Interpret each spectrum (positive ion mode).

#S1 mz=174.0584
#1 55.0187 -> 100 "C3H3O+"
#2 58.0660 -> 3
#3 61.0114 -> 4 "C2H5S+"
#4 69.0707 -> 4 "C5H9+"
#5 72.0814 -> 5 "C4H10N+"
#6 84.0815 -> 6 "C5H10N+"
#7 86.0606 -> 20 "C4H8NO+"
#8 86.0971 -> 10 "C5H12N+"
#9 87.1007 -> 2
#10 102.0376 -> 10 "C4H8NS+"
#11 112.1118 -> 2
#12 114.0376 -> 4
#13 115.0215 -> 17 "C5H7OS+"
#14 120.0481 -> 8 "C4H10NOS+"
#15 124.0396 -> 10 "C6H6NO2+"
#16 128.0162 -> 2
#17 132.0480 -> 67 "C5H10NOS+"
#18 135.0380 -> 3
#19 146.0603 -> 7
#20 156.0115 -> 74
#21 157.1337 -> 3
#22 163.0872 -> 3
#23 174.0548 -> 27
ID: Tentative composition C7H12NO2S+. Confidence 0.78. Eluted at 275 s.
Possible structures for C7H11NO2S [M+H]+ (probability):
S-(2-acetamidoethyl) prop-2-enethioate, C=CC(=O)SCCNC(C)=O: 0.23
other: 0.77

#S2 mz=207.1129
#1 86.0970 -> 2
#2 100.0762 -> 5 "C5H10NO+"
#3 161.1076 -> 8 "C10H13N2+"
#4 163.1231 -> 100 "C10H15N2+"
#5 165.1024 -> 14 "C9H13N2O+"
#6 189.1024 -> 10 "C11H13N2O+"
#7 207.1130 -> 33 "C11H15N2O2+ precursor"
ID: C11H15N2O2+; most likely C11H14N2O2 as [M+H]+. No structure assigned. Confidence 0.74. Eluted at 271 s.

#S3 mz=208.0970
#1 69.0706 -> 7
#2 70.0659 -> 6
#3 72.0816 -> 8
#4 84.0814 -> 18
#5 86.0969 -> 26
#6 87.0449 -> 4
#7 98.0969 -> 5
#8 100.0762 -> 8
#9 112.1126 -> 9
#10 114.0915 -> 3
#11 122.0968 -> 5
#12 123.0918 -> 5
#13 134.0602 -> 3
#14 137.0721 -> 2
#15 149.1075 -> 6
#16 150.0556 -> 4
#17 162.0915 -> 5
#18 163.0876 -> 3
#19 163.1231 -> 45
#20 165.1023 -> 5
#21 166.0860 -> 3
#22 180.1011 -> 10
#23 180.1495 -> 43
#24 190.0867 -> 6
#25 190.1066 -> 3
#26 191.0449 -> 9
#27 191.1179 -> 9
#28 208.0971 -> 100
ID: Tentative composition C11H14NO3+. Eluted at 268 s.

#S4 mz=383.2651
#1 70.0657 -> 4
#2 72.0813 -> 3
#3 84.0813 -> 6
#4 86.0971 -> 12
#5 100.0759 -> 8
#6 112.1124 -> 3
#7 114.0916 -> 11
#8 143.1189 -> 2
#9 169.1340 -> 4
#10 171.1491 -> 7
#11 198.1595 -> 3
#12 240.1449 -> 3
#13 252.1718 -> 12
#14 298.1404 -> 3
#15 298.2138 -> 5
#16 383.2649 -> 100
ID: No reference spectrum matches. Ranked ion formulas (unconfirmed): C19H35N4O4+ (score 0.41, explains 77%). By mass alone: 169.1340 C9H17N2O+, 143.1189 C7H15N2O+, 114.0916 C6H12NO+, 112.1124 C7H14N+, 100.0759 C5H10NO+, 86.0971 C5H12N+, 84.0813 C5H10N+, 72.0813 C4H10N+, 70.0657 C4H8N+. Eluted at 265 s.

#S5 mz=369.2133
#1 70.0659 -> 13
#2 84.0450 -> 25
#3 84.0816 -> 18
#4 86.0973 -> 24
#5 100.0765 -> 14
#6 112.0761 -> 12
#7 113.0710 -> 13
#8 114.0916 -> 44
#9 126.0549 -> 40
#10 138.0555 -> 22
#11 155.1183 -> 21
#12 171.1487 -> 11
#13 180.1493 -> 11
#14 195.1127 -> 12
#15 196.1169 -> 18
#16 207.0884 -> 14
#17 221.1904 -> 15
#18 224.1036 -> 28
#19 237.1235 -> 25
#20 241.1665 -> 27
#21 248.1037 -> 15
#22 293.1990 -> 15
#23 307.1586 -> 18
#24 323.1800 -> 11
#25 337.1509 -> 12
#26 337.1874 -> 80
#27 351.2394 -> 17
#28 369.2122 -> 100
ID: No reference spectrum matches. Formula: undetermined. Precursor loses CH4O to 337.1874. By mass alone: 155.1183 C8H15N2O+, 138.0555 C7H8NO2+, 114.0916 C6H12NO+, 113.0710 C5H9N2O+, 112.0761 C6H10NO+, 100.0765 C5H10NO+, 86.0973 C5H12N+, 84.0816 C5H10N+, 84.0450 C4H6NO+, 70.0659 C4H8N+. Eluted at 268 s.

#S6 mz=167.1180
#1 69.0705 -> 4 "C5H9+"
#2 70.0658 -> 24 "C4H8N+"
#3 72.0814 -> 6 "C4H10N+"
#4 84.0813 -> 6 "C5H10N+"
#5 86.0970 -> 7 "C5H12N+"
#6 92.0306 -> 2
#7 98.0607 -> 3 "C5H8NO+"
#8 108.0448 -> 30 "C6H6NO+"
#9 109.0763 -> 6 "C6H9N2+"
#10 111.0810 -> 2
#11 111.0920 -> 3 "C6H11N2+"
#12 122.0241 -> 4
#13 124.0955 -> 2
#14 125.0712 -> 3 "C6H9N2O+"
#15 135.0555 -> 6
#16 135.0918 -> 14 "C8H11N2+"
#17 139.0864 -> 9 "C7H11N2O+"
#18 139.1232 -> 4 "C8H15N2+"
#19 140.0344 -> 48
#20 143.9673 -> 4
#21 146.1129 -> 2
#22 149.0441 -> 2
#23 149.1075 -> 10 "C9H13N2+"
#24 150.0248 -> 3
#25 150.0554 -> 2
#26 150.0915 -> 59 "C9H12NO+"
#27 152.0579 -> 2
#28 167.1180 -> 100 "C9H15N2O+ precursor"
ID: C9H15N2O+; most likely C9H14N2O as [M+H]+. No structure assigned. Confidence 0.84. Eluted at 265 s.

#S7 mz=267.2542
#1 69.0706 -> 1
#2 72.0815 -> 4 "C4H10N+"
#3 84.0813 -> 2
#4 86.0970 -> 59 "C5H12N+"
#5 97.0765 -> 22 "C5H9N2+"
#6 100.0760 -> 1
#7 111.0920 -> 2
#8 181.0969 -> 3
#9 182.1654 -> 49 "C10H20N3+"
#10 196.1808 -> 3 "C11H22N3+"
#11 267.2544 -> 100 "C15H31N4+ precursor"
ID: C15H31N4+; most likely C15H30N4 as [M+H]+. No structure assigned. Confidence 0.75. Eluted at 267 s.

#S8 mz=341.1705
#1 70.0658 -> 2
#2 72.0813 -> 3
#3 84.0814 -> 4
#4 86.0970 -> 5 "C5H12N+"
#5 100.0761 -> 5 "C5H10NO+"
#6 114.0915 -> 3
#7 169.0973 -> 4
#8 171.1488 -> 2
#9 197.0924 -> 3
#10 198.1605 -> 16
#11 211.1079 -> 100 "C10H15N2O3+"
#12 252.1707 -> 4
#13 341.1705 -> 25 "C16H25N2O6+ precursor"
ID: Tentative composition C16H25N2O6+. Confidence 0.52. Eluted at 266 s.
Possible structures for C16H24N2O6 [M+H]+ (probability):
Pirisudanol, Cc1ncc(COC(=O)CCC(=O)OCCN(C)C)c(CO)c1O: 0.11
other: 0.89

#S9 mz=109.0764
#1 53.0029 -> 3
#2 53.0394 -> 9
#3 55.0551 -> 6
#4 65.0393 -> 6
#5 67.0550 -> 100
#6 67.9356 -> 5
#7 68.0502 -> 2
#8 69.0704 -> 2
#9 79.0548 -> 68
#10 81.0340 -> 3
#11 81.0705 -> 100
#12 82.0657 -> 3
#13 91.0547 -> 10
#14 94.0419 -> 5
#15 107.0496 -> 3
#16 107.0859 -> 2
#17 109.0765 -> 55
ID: Ion formula C6H9N2+; adduct and structure open. Eluted at 268 s.

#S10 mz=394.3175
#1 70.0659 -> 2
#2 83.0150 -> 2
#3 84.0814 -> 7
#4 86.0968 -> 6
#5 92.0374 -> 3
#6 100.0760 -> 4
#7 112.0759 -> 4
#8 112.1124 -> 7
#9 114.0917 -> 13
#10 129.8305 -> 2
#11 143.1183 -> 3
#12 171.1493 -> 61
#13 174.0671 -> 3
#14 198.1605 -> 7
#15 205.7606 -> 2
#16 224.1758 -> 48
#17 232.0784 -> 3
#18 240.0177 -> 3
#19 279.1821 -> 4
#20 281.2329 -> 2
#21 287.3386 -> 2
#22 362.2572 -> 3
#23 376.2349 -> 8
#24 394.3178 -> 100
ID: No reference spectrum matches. Formula: undetermined. By mass alone: 114.0917 C6H12NO+, 112.1124 C7H14N+, 112.0759 C6H10NO+, 100.0760 C5H10NO+, 86.0968 C5H12N+, 84.0814 C5H10N+. Eluted at 265 s.

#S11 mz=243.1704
#1 70.0658 -> 5 "C4H8N+"
#2 72.0816 -> 11 "C4H10N+"
#3 84.0813 -> 11 "C5H10N+"
#4 86.0970 -> 16 "C5H12N+"
#5 98.0605 -> 20 "C5H8NO+"
#6 98.0970 -> 5 "C6H12N+"
#7 100.0761 -> 100 "C5H10NO+"
#8 113.0600 -> 22 "C6H9O2+"
#9 113.0715 -> 5 "C5H9N2O+"
#10 114.0915 -> 7 "C6H12NO+"
#11 130.0865 -> 27 "C6H12NO2+"
#12 131.0816 -> 45 "C5H11N2O2+"
#13 151.0867 -> 4
#14 166.1230 -> 18 "C10H16NO+"
#15 179.0822 -> 7
#16 181.0974 -> 3
#17 183.0761 -> 4
#18 183.1121 -> 5
#19 193.0970 -> 12
#20 197.1288 -> 5 "C10H17N2O2+"
#21 199.1073 -> 3
#22 207.1133 -> 3
#23 211.1078 -> 39
#24 211.1423 -> 3
#25 225.1231 -> 10
#26 225.1597 -> 4
#27 226.1438 -> 5 "C12H20NO3+"
#28 243.1706 -> 32 "C12H23N2O3+ precursor"
ID: C12H23N2O3+; most likely C12H22N2O3 as [M+H]+. No structure assigned. Confidence 0.84. Eluted at 265 s.

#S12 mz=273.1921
#1 86.0970 -> 4
#2 100.0761 -> 19 "C5H10NO+"
#3 114.0917 -> 2
#4 155.1180 -> 39 "C8H15N2O+"
#5 172.1444 -> 8 "C8H18N3O+"
#6 214.1552 -> 100 "C10H20N3O2+"
#7 230.1864 -> 20 "C11H24N3O2+"
#8 256.1658 -> 2
ID: Tentative composition C12H25N4O3+. Confidence 0.79. Eluted at 275 s.

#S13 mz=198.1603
#1 69.0706 -> 1 "C5H9+"
#2 70.0659 -> 6 "C4H8N+"
#3 71.0693 -> 1
#4 72.0450 -> 1 "C3H6NO+"
#5 72.0815 -> 8 "C4H10N+"
#6 84.0814 -> 7 "C5H10N+"
#7 85.0766 -> 15 "C4H9N2+"
#8 86.0970 -> 8 "C5H12N+"
#9 98.0973 -> 1
#10 99.0920 -> 3 "C5H11N2+"
#11 100.0762 -> 13 "C5H10NO+"
#12 111.0922 -> 1
#13 112.0763 -> 1
#14 112.1125 -> 1
#15 114.0555 -> 1
#16 114.0918 -> 9 "C6H12NO+"
#17 124.0760 -> 1
#18 137.1077 -> 3 "C8H13N2+"
#19 138.0926 -> 2 "C8H12NO+"
#20 138.1113 -> 11
#21 152.0707 -> 2
#22 166.0975 -> 4
#23 167.1053 -> 4
#24 170.0813 -> 2
#25 170.1376 -> 1
#26 180.1217 -> 35
#27 181.1336 -> 1
#28 198.1606 -> 100 "C10H20N3O+ precursor"
ID: C10H20N3O+; most likely C10H19N3O as [M+H]+. No structure assigned. This scan alone may not settle the call. Confidence 0.73. Eluted at 273 s.

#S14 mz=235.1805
#1 60.0451 -> 3
#2 70.0657 -> 3
#3 72.0449 -> 8 "C3H6NO+"
#4 72.0814 -> 22 "C4H10N+"
#5 84.0815 -> 6 "C5H10N+"
#6 86.0970 -> 8 "C5H12N+"
#7 100.0759 -> 3
#8 110.0716 -> 3
#9 114.0918 -> 100 "C6H12NO+"
#10 122.0968 -> 31 "C8H12N+"
#11 149.0707 -> 3
#12 173.1075 -> 17 "C11H13N2+"
#13 176.1072 -> 2
#14 203.0811 -> 3
#15 217.0968 -> 11
#16 235.1802 -> 83 "C14H23N2O+ precursor"
ID: Tentatively CC(=O)NCCCCNCCc1ccccc1 or a related isomer (C14H22N2O, [M+H]+). Confidence 0.64. Eluted at 272 s.
Possible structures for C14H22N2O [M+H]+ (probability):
CC(=O)NCCCCNCCc1ccccc1: 0.31
6-amino-N-(4-ethylphenyl)hexanamide, CCc1ccc(NC(=O)CCCCCN)cc1: 0.14
6-amino-N-(2-ethylphenyl)hexanamide, CCc1ccccc1NC(=O)CCCCCN: 0.10
other: 0.45

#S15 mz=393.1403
#1 69.0341 -> 6 "C4H5O+"
#2 81.0341 -> 16 "C5H5O+"
#3 98.0606 -> 9 "C5H8NO+"
#4 99.0444 -> 15 "C5H7O2+"
#5 117.0549 -> 8 "C5H9O3+"
#6 134.0813 -> 20 "C5H12NO3+"
#7 144.0445 -> 24 "C9H6NO+"
#8 152.0919 -> 66 "C5H14NO4+"
#9 214.0612 -> 18 "C11H8N3O2+"
#10 226.0616 -> 8 "C12H8N3O2+"
#11 227.0689 -> 9
#12 240.0640 -> 20 "C11H12O6+•"
#13 241.0720 -> 18 "C11H13O6+"
#14 242.0569 -> 9 "C12H8N3O3+"
#15 243.0881 -> 24
#16 253.0721 -> 10 "C12H13O6+"
#17 255.0876 -> 100 "C12H15O6+"
#18 258.0723 -> 10 "C9H12N3O6+"
#19 276.0826 -> 36
#20 282.0722 -> 8
#21 287.1024 -> 9
#22 315.0975 -> 8
#23 332.1241 -> 12
#24 350.2548 -> 7
#25 357.1193 -> 17
#26 358.1028 -> 7
#27 375.1302 -> 77
#28 393.1400 -> 13 "C17H21N4O7+ precursor"
ID: Tentative composition C17H21N4O7+. Confidence 0.69. Eluted at 269 s.

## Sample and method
Organism or sample type: Caenorhabditis elegans
MS platform: Q Exactive HF
Material: spent medium (exo-metabolome)
Method: MS2 acquisition: top5
Genotype: glo-1 null mutant
Data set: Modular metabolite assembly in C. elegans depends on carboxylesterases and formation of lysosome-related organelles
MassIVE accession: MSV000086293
